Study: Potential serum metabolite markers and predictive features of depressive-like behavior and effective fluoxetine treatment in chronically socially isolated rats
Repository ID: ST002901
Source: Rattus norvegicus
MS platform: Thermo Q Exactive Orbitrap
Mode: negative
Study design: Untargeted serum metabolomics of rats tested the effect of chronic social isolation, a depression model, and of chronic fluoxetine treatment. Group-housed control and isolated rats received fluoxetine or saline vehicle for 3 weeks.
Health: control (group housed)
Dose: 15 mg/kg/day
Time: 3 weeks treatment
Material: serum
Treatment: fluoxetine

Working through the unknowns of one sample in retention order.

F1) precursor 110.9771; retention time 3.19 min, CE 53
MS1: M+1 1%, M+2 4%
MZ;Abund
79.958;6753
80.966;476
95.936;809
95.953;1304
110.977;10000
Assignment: Likely inorganic or metal-containing ion. Confidence 0.80.

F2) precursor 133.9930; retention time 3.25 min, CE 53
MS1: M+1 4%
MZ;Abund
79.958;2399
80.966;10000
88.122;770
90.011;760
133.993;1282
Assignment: Likely formula C3H5NO3S ([M-H]-, ion C3H4NO3S-). Confidence 0.78.
Candidates for C3H5NO3S [M-H]-, with the chance of each: 2-cyanoethanesulfonic acid, N#CCCS(=O)(=O)O, p=18% | something else, p=82%
Annotated peaks: m/z 80.966 HO3S- | m/z 133.993 precursor

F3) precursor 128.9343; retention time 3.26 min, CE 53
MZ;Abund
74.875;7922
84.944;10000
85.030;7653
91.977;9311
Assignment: Likely inorganic or metal-containing ion. Confidence 0.65. The spectrum may be mixed.
